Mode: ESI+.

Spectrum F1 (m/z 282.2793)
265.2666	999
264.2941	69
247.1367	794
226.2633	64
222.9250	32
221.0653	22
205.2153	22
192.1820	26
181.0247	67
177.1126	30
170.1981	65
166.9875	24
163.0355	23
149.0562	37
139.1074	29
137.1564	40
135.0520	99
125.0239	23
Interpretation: Ion formula probably C18H36NO+. Much of the strong signal is not assigned to this ion. Elutes at 1043 s.

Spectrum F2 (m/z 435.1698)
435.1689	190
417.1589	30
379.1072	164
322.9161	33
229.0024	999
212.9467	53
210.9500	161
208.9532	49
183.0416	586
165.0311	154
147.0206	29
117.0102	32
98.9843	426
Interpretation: Ion C19H33O7P2+, likely [M+H]+ of C19H32O7P2; structure open. Estimated probability 0.80. Elutes at 1047 s.
Ranked candidates for C19H32O7P2 [M+H]+: CC(C)(C)c1ccc(OP2OCC(CO)(COP(O)O)CO2)c(C(C)(C)C)c1 (in silico): 0.18 | other: 0.82
Fragment ions: 98.9843: H4O4P+ | 165.0311: C5H10O4P+ | 229.0024: C5H11O6P2+ | 379.1072: C15H25O7P2+ | 435.1689: precursor

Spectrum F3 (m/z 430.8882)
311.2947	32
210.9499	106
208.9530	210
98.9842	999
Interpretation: Likely inorganic or metal-containing ion. Estimated probability 0.80. Elutes at 1050 s.

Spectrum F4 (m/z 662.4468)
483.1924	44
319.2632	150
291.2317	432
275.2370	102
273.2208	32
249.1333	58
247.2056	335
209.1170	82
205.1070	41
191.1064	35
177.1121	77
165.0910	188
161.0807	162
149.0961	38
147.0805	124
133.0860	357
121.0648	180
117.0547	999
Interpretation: [M+NH4]+ of C34H60O11; a weak lead is CCCCCCCCCc1ccc(OCCOCCOCCOCCOCCOCCOCCOCCOCC(=O)OC)cc1 or something close to it. Class: Phenol ethers. Estimated probability 0.52. Elutes at 1054 s.
Ranked candidates for C34H60O11 [M+NH4]+: CCCCCCCCCc1ccc(OCCOCCOCCOCCOCCOCCOCCOCCOCC(=O)OC)cc1: 0.41 | CCCCCCCCCc1ccc(OCCOCCOCCOCCOCCOCCOCCOCCOCCC(=O)O)cc1: 0.17 | other: 0.42
Fragment ions: 117.0547: C5H9O3+ | 121.0648: C8H9O+ | 133.0860: C6H13O3+ | 147.0805: C10H11O+ | 161.0807: C7H13O4+ | 165.0910: C10H13O2+ | 177.1121: C8H17O4+ | 205.1070: C9H17O5+ | 209.1170: C12H17O3+ | 247.2056: C17H27O+ | 249.1333: C11H21O6+ | 275.2370: C19H31O+ | 291.2317: C19H31O2+ | 319.2632: C21H35O2+

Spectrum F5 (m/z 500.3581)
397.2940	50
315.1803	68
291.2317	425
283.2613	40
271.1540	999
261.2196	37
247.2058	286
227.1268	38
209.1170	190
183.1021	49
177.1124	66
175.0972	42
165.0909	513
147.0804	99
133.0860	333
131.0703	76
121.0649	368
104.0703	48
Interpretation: [M+NH4]+ of C27H46O7; a weak lead is CCCCCCCCCc1ccc(OCCOCCOCCOCCOCCC(=O)OC)cc1 or something close to it. Estimated probability 0.52. Elutes at 1055 s.
Ranked candidates for C27H46O7 [M+NH4]+: CCCCCCCCCc1ccc(OCCOCCOCCOCCOCCC(=O)OC)cc1: 0.41 | CCCCCCCCCc1ccc(OCCOCCOCCOCCOCCCC(=O)O)cc1: 0.04 | other: 0.55
Fragment ions: 121.0649: C8H9O+ | 131.0703: C6H11O3+ | 147.0804: C10H11O+ | 165.0909: C10H13O2+ | 175.0972: C8H15O4+ | 183.1021: C10H15O3+ | 209.1170: C12H17O3+ | 247.2058: C17H27O+ | 271.1540: C14H23O5+ | 291.2317: C19H31O2+ | 315.1803: C16H27O6+ | 397.2940: C23H41O5+

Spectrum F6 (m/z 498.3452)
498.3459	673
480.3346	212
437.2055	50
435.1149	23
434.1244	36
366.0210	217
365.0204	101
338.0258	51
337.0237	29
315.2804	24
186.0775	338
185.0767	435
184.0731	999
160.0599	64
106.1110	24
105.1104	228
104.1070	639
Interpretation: Mass differences fit H2O to 480.3346. By mass alone: 104.1070 C5H14NO+. Often a marker: 104.1070 (choline); isomers are possible. Elutes at 1058 s.

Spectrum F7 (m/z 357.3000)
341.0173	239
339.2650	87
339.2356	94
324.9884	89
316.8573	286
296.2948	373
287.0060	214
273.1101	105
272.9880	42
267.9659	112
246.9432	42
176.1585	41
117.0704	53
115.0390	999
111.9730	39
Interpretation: Ion C21H41O4+, likely [M+H]+ of C21H40O4; structure open. Elutes at 1067 s.

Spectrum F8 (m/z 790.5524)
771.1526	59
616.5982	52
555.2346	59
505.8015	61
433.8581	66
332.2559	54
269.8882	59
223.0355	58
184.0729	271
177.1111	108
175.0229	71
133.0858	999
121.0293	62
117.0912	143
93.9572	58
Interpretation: By mass alone: 133.0858 C6H13O3+, 117.0912 C6H13O2+. Often a marker: 133.0858 (polyethylene glycol unit); isomers are possible. Elutes at 1073 s.

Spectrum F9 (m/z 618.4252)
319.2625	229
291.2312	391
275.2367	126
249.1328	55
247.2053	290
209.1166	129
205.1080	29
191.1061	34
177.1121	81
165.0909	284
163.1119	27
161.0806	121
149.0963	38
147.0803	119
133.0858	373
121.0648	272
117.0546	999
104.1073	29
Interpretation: [M+NH4]+ of C32H56O10; a weak lead is CCCCCCCCCc1ccc(OCCOCCOCCOCCOCCOCCOCCOCC(=O)OC)cc1 or something close to it. Estimated probability 0.52. Elutes at 1078 s.
Ranked candidates for C32H56O10 [M+NH4]+: CCCCCCCCCc1ccc(OCCOCCOCCOCCOCCOCCOCCOCC(=O)OC)cc1: 0.35 | CCCCCCCCCc1ccc(OCCOCCOCCOCCOCCOCCOCCOCCC(=O)O)cc1: 0.23 | other: 0.42
Fragment ions: 117.0546: C5H9O3+ | 121.0648: C8H9O+ | 133.0858: C6H13O3+ | 147.0803: C10H11O+ | 161.0806: C7H13O4+ | 165.0909: C10H13O2+ | 177.1121: C8H17O4+ | 209.1166: C12H17O3+ | 247.2053: C17H27O+ | 249.1328: C11H21O6+ | 275.2367: C19H31O+ | 291.2312: C19H31O2+ | 319.2625: C21H35O2+

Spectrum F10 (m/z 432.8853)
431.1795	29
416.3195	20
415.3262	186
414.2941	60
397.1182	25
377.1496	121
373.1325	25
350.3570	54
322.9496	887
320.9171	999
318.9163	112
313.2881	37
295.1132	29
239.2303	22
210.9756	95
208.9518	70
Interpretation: Likely inorganic or metal-containing ion. A better scan would help confirm this. Estimated probability 0.78. Elutes at 1081 s.

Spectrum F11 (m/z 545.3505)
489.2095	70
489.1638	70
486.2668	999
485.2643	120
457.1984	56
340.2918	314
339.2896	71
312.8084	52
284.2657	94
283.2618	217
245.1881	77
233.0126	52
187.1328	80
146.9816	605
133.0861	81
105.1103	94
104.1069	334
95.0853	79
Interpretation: By mass alone: 133.0861 C6H13O3+, 104.1069 C5H14NO+, 95.0853 C7H11+. Often a marker: 104.1069 (choline); isomers are possible. Elutes at 1086 s.

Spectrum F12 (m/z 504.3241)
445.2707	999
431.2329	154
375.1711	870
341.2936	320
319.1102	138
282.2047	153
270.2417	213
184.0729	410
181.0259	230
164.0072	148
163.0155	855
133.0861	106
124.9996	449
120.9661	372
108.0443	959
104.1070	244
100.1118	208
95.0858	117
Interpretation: By mass alone: 133.0861 C6H13O3+, 108.0443 C6H6NO+, 104.1070 C5H14NO+, 100.1118 C6H14N+, 95.0858 C7H11+. Often a marker: 104.1070 (choline); isomers are possible. Elutes at 1089 s.

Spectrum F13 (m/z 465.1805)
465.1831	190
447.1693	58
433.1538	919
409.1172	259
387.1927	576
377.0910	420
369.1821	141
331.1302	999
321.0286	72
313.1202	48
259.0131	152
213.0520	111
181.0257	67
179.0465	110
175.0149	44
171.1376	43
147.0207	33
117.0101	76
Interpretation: Ranked ion formulas (unconfirmed): C20H35O8P2+, score 0.64. The first would be C20H34O8P2 as [M+H]+. Assuming C20H35O8P2+: fragments: 447.1693 C20H33O7P2+, 433.1538 C19H31O7P2+, 409.1172 C16H27O8P2+, 377.0910 C15H23O7P2+, 369.1821 C19H30O5P+, 321.0286 C11H15O7P2+, 313.1202 C15H22O5P+, 259.0131 C6H13O7P2+, 181.0257 C5H10O5P+, 179.0465 C6H12O4P+, 175.0149 C6H8O4P+, 171.1376 C10H19O2+. Mass differences fit CH4O to 433.1538, C4H8 to 409.1172. Elutes at 1093 s.

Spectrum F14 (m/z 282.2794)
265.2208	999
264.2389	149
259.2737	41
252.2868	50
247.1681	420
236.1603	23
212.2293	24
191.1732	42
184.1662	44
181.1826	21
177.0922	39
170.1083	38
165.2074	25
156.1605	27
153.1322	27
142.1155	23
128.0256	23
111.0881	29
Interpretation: Ion formula probably C18H36NO+. A better scan would help confirm this. Much of the strong signal is not assigned to this ion. Elutes at 1100 s.

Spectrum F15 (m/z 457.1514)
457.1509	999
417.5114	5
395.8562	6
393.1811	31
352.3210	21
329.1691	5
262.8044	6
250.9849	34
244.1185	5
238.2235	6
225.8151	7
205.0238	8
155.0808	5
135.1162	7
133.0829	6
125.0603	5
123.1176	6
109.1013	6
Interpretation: The ion is C19H32NaO7P2+. This ion alone may not settle the call. Elutes at 1110 s.

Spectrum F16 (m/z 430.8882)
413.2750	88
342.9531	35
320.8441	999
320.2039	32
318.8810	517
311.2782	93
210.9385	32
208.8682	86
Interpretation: Likely inorganic or metal-containing ion. A better scan would help confirm this. Estimated probability 0.78. Elutes at 1112 s.

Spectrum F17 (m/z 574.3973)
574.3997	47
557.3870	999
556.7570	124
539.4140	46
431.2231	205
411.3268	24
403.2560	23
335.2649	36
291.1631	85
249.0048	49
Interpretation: The ion is C30H56NO9+. A better scan would help confirm this. Elutes at 1116 s.

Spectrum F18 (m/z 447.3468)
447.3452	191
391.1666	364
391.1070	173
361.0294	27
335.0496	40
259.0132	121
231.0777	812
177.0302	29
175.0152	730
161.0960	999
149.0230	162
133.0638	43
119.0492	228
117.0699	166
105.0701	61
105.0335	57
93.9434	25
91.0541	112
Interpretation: By mass alone: 117.0699 C9H9+, 105.0701 C8H9+, 91.0541 C7H7+. Elutes at 1116 s.

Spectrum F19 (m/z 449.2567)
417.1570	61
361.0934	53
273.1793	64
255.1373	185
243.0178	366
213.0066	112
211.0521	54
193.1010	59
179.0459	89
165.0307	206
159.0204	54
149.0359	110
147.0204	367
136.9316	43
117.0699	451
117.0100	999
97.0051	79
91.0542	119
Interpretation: By mass alone: 117.0699 C9H9+, 91.0542 C7H7+. Elutes at 1119 s.

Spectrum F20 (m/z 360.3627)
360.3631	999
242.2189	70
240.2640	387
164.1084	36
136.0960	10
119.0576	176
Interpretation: Ion formula probably C25H46N+. Elutes at 1122 s.

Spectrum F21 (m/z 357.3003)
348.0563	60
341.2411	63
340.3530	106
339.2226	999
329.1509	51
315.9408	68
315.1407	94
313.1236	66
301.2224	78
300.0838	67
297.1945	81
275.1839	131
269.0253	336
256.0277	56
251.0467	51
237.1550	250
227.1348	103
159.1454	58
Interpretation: Ion formula probably C21H41O4+. A better scan would help confirm this. Elutes at 1126 s.

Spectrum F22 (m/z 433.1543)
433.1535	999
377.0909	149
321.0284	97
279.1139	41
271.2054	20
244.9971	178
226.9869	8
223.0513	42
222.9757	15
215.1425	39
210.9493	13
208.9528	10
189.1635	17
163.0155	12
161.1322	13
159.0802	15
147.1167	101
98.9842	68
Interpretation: Ranked ion formulas (unconfirmed): C24H27NaO4P+, score 0.09. Mass differences fit C4H8 to 377.0909. By mass alone: 161.1322 C12H17+, 147.1167 C11H15+. Elutes at 1137 s.

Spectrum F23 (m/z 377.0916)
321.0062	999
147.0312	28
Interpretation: Reads as calcium adduct ion (CaC17H21O7+). A better scan would help confirm this. Estimated probability 0.77. Elutes at 1144 s.

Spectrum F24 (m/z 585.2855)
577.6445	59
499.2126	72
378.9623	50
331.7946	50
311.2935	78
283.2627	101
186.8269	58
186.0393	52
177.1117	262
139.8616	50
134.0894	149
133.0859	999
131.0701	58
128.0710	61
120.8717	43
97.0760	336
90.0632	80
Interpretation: Ranked ion formulas (unconfirmed): C24H45N2O14+, score 0.10. By mass alone: 133.0859 C6H13O3+, 131.0701 C6H11O3+, 128.0710 C6H10NO2+, 97.0760 C5H9N2+. Often a marker: 133.0859 (polyethylene glycol unit); isomers are possible. Elutes at 1146 s.

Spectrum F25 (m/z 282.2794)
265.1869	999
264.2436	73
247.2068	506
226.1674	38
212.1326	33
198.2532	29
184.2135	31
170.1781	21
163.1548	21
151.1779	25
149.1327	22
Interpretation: Ion formula probably C18H36NO+. A better scan would help confirm this. Much of the strong signal is not assigned to this ion. Elutes at 1168 s.

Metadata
Sample origin: Homo sapiens
Mass spectrometer: LTQ Orbitrap Velos
Preparation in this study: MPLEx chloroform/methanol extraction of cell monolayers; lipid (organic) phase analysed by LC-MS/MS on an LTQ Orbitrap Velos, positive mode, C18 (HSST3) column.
Strain: Calu-3
Treatment: pandemic H1N1 influenza virus (Cal04)
Material: cultured lung cells, lipid extract
Method: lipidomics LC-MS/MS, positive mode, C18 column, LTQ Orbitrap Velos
Extract: MPLEx chloroform/methanol, organic phase (lipids)
Time: 0 h
Dataset: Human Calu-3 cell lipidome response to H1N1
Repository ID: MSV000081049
